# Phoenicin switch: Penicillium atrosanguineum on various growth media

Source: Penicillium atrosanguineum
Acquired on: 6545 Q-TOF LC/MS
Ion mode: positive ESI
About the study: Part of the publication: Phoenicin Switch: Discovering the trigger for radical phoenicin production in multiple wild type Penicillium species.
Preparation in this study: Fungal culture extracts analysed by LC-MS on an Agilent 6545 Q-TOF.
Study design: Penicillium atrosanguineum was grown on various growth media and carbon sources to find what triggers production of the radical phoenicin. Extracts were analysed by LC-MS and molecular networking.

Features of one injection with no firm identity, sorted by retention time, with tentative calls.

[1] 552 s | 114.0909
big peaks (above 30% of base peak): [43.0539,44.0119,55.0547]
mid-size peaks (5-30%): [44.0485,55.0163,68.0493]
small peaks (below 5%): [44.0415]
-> Ion formula C6H12NO+; adduct and structure open.

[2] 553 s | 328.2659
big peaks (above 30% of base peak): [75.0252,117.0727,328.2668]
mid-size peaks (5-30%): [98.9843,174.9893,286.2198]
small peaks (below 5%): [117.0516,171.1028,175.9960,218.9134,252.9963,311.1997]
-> Mass differences fit C3H6 to 286.2198. Formula candidates: C19H38NOS+ (score 0.29, explains 57%). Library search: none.

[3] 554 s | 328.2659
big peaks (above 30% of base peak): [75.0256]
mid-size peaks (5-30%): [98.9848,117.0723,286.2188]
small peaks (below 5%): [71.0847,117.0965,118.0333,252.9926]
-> Mass differences fit C3H6 to 286.2188. Formula candidates: C19H38NOS+ (score 0.22, explains 74%). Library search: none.

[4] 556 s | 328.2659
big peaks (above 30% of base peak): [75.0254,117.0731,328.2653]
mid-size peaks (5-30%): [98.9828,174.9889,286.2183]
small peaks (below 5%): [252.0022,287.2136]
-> Mass differences fit C3H6 to 286.2183. Formula candidates: C19H38NOS+ (score 0.22, explains 64%). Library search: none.

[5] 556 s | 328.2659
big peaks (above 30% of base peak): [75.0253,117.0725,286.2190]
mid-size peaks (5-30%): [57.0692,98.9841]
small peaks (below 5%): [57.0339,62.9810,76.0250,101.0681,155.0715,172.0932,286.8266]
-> Mass differences fit C3H6 to 286.2190. Small ions: 57.0692 C4H9+. Formula candidates: C19H38NOS+ (score 0.31, explains 68%). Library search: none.

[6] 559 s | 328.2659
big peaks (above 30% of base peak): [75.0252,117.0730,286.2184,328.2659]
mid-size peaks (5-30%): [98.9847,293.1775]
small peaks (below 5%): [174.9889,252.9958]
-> Mass differences fit C3H6 to 286.2184. Formula candidates: C19H38NOS+ (score 0.22, explains 68%). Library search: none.

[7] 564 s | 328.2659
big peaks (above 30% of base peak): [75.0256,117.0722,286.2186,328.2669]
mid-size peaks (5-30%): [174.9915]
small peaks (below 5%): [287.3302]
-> Mass differences fit C3H6 to 286.2186. Formula candidates: C19H38NOS+ (score 0.22, explains 81%). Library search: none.

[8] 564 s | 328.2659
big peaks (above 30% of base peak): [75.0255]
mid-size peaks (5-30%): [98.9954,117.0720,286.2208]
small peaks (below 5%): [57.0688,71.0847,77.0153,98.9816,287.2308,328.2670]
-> Mass differences fit C3H6 to 286.2208. Formula candidates: C19H38NOS+ (score 0.18, explains 61%). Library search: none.

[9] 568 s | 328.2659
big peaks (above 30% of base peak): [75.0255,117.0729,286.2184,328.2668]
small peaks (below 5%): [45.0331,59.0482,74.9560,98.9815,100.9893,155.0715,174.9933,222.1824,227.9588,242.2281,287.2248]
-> Mass differences fit C3H6 to 286.2184. Formula candidates: C19H38NOS+ (score 0.34, explains 60%). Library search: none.

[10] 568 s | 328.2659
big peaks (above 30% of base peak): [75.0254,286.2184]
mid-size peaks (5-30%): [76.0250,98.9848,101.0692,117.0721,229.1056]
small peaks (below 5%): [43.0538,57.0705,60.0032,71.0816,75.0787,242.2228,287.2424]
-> Mass differences fit C3H6 to 286.2184. Formula candidates: C19H38NOS+ (score 0.25, explains 61%). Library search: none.

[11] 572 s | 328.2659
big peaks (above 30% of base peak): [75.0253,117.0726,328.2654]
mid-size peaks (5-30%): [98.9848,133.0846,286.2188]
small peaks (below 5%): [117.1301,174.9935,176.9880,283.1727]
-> Formula candidates: C19H38NOS+ (score 0.25, explains 60%). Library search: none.

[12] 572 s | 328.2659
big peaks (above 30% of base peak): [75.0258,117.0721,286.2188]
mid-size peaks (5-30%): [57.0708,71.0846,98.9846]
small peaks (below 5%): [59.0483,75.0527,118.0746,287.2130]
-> Mass differences fit C3H6 to 286.2188. Small ions: 71.0846 C5H11+, 57.0708 C4H9+. Formula candidates: C19H38NOS+ (score 0.32, explains 75%). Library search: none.

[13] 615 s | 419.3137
big peaks (above 30% of base peak): [57.0700 [C4H9+],71.0848 [C5H11+],85.1014 [C6H13+],149.0235 [C8H5O3+]]
mid-size peaks (5-30%): [107.9656,127.1477 [C9H19+],150.0305,293.1717]
small peaks (below 5%): [131.8665]
-> Ion C26H43O4+, likely [M+H]+ of C26H42O4; structure open. Class: Benzene and substituted derivatives. Confidence 0.96.
Chance of each structure for C26H42O4 [M+H]+: Diisononyl phthalate, CC(C)CCCCCCOC(=O)c1ccccc1C(=O)OCCCCCCC(C)C 30% | Bis(3,5,5-trimethylhexyl) phthalate, CC(CCOC(=O)c1ccccc1C(=O)OCCC(C)CC(C)(C)C)CC(C)(C)C 5% | bis(2,4-dimethylheptyl) benzene-1,2-dicarboxylate, CCCC(C)CC(C)COC(=O)c1ccccc1C(=O)OCC(C)CC(C)CCC 3% | something else 62%

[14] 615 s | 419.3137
big peaks (above 30% of base peak): [57.0693 [C4H9+],71.0850 [C5H11+],85.1012 [C6H13+],149.0234 [C8H5O3+]]
mid-size peaks (5-30%): [43.0533 [C3H7+]]
small peaks (below 5%): [69.0679,148.8094]
-> Ion C26H43O4+, likely [M+H]+ of C26H42O4; structure open. Confidence 0.98.
Chance of each structure for C26H42O4 [M+H]+: Diisononyl phthalate, CC(C)CCCCCCOC(=O)c1ccccc1C(=O)OCCCCCCC(C)C 30% | Bis(3,5,5-trimethylhexyl) phthalate, CC(CCOC(=O)c1ccccc1C(=O)OCCC(C)CC(C)(C)C)CC(C)(C)C 5% | bis(2,4-dimethylheptyl) benzene-1,2-dicarboxylate, CCCC(C)CC(C)COC(=O)c1ccccc1C(=O)OCC(C)CC(C)CCC 3% | something else 62%

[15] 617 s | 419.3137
big peaks (above 30% of base peak): [57.0683,71.0848 [C5H11+],85.1010 [C6H13+],149.0234 [C8H5O3+]]
mid-size peaks (5-30%): [43.0532 [C3H7+],127.1486 [C9H19+],275.1652 [C17H23O3+],293.1734 [C17H25O4+]]
small peaks (below 5%): [282.2860]
-> Ion C26H43O4+, likely [M+H]+ of C26H42O4; structure open. Confidence 0.96.
Chance of each structure for C26H42O4 [M+H]+: Diisononyl phthalate, CC(C)CCCCCCOC(=O)c1ccccc1C(=O)OCCCCCCC(C)C 30% | Bis(3,5,5-trimethylhexyl) phthalate, CC(CCOC(=O)c1ccccc1C(=O)OCCC(C)CC(C)(C)C)CC(C)(C)C 5% | bis(2,4-dimethylheptyl) benzene-1,2-dicarboxylate, CCCC(C)CC(C)COC(=O)c1ccccc1C(=O)OCC(C)CC(C)CCC 3% | something else 62%

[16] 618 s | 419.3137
big peaks (above 30% of base peak): [57.0698 [C4H9+],71.0847 [C5H11+],85.1011 [C6H13+],149.0241]
mid-size peaks (5-30%): [43.0537 [C3H7+]]
small peaks (below 5%): [149.0499,149.0827]
-> Ion C26H43O4+, likely [M+H]+ of C26H42O4; structure open. Class: Benzene and substituted derivatives. Confidence 0.97.
Chance of each structure for C26H42O4 [M+H]+: Diisononyl phthalate, CC(C)CCCCCCOC(=O)c1ccccc1C(=O)OCCCCCCC(C)C 30% | Bis(3,5,5-trimethylhexyl) phthalate, CC(CCOC(=O)c1ccccc1C(=O)OCCC(C)CC(C)(C)C)CC(C)(C)C 5% | bis(2,4-dimethylheptyl) benzene-1,2-dicarboxylate, CCCC(C)CC(C)COC(=O)c1ccccc1C(=O)OCC(C)CC(C)CCC 3% | something else 62%

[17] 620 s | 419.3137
big peaks (above 30% of base peak): [57.0691 [C4H9+],71.0845 [C5H11+],85.1009 [C6H13+],149.0225 [C8H5O3+]]
mid-size peaks (5-30%): [43.0538 [C3H7+]]
small peaks (below 5%): [149.0582,149.8400,419.3077]
-> Ion C26H43O4+, likely [M+H]+ of C26H42O4; structure open. Confidence 0.98.
Chance of each structure for C26H42O4 [M+H]+: Diisononyl phthalate, CC(C)CCCCCCOC(=O)c1ccccc1C(=O)OCCCCCCC(C)C 30% | Bis(3,5,5-trimethylhexyl) phthalate, CC(CCOC(=O)c1ccccc1C(=O)OCCC(C)CC(C)(C)C)CC(C)(C)C 5% | bis(2,4-dimethylheptyl) benzene-1,2-dicarboxylate, CCCC(C)CC(C)COC(=O)c1ccccc1C(=O)OCC(C)CC(C)CCC 3% | something else 62%

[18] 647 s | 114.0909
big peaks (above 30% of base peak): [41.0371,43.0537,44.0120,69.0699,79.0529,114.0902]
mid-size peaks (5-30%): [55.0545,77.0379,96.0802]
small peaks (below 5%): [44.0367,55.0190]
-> Ion formula C6H12NO+; adduct and structure open. This scan alone may not settle the call.

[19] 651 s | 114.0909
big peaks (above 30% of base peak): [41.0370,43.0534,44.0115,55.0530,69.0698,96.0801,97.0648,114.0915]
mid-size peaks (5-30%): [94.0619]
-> Ion formula C6H12NO+; adduct and structure open.

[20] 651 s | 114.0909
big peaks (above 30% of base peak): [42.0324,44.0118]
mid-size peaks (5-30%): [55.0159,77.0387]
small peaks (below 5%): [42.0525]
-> Ion formula C6H12NO+; adduct and structure open. This scan alone may not settle the call.

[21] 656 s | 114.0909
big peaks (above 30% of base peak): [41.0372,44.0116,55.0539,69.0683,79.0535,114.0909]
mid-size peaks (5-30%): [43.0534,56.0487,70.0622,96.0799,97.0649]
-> Ion formula C6H12NO+; adduct and structure open. This scan alone may not settle the call.

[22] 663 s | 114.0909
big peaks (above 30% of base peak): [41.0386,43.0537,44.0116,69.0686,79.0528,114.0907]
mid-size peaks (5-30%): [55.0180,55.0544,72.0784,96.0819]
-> Ion formula C6H12NO+; adduct and structure open. This scan alone may not settle the call.
